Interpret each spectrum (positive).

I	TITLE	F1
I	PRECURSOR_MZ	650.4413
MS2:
184.0732 999
185.0779 112
264.2703 126 "C18H34N+"
304.2614 275
305.2620 90
321.2403 135
322.2403 105
323.2474 57
349.1770 298 "C16H30O6P+"
349.2311 60
349.2684 126
350.1789 94
350.2678 839 "C21H36NO3+"
351.1842 68
351.2727 183
353.1962 58 "C19H29O6+"
355.2280 88 "C23H31O3+"
650.4401 81 "C33H65NO9P+ precursor"
Annotation: A weak lead: PC 25:1;O, C33H64NO9P, [M+H]+. Estimated probability 0.67. Eluted at 7.8 min.

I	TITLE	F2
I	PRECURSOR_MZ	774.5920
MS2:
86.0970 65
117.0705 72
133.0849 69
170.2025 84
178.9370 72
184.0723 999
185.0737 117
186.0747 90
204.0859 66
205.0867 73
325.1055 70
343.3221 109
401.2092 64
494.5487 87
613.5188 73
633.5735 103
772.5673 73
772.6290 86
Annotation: Precursor loses C2H8NO4P to 633.5735. Fragments with one fitting formula: 117.0705 C9H9+, 86.0970 C5H12N+. No formula scored well. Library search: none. Eluted at 8.8 min.

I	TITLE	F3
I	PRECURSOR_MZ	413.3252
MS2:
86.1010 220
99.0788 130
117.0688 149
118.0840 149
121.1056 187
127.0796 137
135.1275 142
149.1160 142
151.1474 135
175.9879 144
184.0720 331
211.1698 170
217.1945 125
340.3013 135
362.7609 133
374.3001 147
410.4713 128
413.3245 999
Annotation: No formula scored well. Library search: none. Eluted at 8.7 min.

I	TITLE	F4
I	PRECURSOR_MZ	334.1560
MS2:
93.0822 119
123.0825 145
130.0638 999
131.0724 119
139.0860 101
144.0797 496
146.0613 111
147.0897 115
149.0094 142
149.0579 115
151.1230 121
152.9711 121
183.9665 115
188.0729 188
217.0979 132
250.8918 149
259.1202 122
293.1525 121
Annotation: Tentative composition C20H20N3O2+. Eluted at 4.2 min.

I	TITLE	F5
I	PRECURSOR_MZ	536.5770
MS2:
95.0871 41
107.0833 40
122.1048 46
256.3070 44
260.2395 41
264.2683 999 "C18H34N+"
265.2721 258
282.2788 186 "C18H36NO+"
283.2827 65
284.2943 105 "C18H38NO+"
337.3658 61
404.7328 41
520.5076 51
520.5804 51
521.5156 76
521.5721 43
534.4169 39
536.5754 910 "C36H74NO+ precursor"
Annotation: Tentative composition C36H74NO+. Estimated probability 0.81. Eluted at 13.1 min.

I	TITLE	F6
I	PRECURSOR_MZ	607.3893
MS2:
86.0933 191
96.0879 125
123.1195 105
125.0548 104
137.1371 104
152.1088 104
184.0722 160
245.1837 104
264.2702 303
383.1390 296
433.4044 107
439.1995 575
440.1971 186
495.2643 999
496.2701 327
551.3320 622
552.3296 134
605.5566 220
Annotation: Tentative composition C38H56O4P+. A better scan would help confirm this. Eluted at 12.3 min.

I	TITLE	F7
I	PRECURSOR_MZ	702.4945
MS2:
184.0729 67
268.2614 170
269.2658 57
286.2740 461 "C17H36NO2+"
287.2768 178
287.3510 64
288.2907 999 "C17H38NO2+"
289.2919 267
290.2950 121
291.2710 62
306.8543 55
344.8928 58
415.2102 66 "C24H31O6+"
423.0440 63
437.1932 275
438.1974 99
454.2212 65
591.0131 56
Annotation: Tentative composition C41H68NO8+. Estimated probability 0.59. Eluted at 6.1 min.

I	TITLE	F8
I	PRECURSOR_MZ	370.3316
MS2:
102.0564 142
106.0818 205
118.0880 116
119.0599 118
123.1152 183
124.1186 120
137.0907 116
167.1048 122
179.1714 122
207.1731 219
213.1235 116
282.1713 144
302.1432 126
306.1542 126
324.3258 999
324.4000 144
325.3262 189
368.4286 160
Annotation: Ion formula C22H44NO3+; adduct and structure open. Much of the strong signal is not assigned to this ion. Eluted at 8.2 min.

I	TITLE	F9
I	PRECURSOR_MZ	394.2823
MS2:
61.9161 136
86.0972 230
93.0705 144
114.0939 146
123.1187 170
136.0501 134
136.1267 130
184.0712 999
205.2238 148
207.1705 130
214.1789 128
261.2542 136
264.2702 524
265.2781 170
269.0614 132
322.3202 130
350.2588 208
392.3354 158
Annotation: Fragments with one fitting formula: 93.0705 C7H9+, 86.0972 C5H12N+. No formula scored well. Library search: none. Eluted at 9.5 min.

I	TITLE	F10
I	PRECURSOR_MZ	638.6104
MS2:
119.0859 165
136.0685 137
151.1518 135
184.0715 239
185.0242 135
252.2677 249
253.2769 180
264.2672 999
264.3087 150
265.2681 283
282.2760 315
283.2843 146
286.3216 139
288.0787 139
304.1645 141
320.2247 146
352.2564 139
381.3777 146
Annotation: Tentative composition C40H80NO4+. Eluted at 8.4 min.

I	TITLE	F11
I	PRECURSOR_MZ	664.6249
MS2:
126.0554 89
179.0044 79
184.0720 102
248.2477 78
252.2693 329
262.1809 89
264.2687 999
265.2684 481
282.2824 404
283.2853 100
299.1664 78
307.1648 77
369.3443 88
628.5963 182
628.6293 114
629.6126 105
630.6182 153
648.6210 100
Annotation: Probably Cer 42:2;O3, C42H81NO4, as [M+H]+. Eluted at 9.8 min.

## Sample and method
Organism listed for the study: Homo sapiens
Instrument: maXis
Sample metadata: material: fermented food; food sample: FF13
Study: CF Sputum vs. Food
Tags: sputum
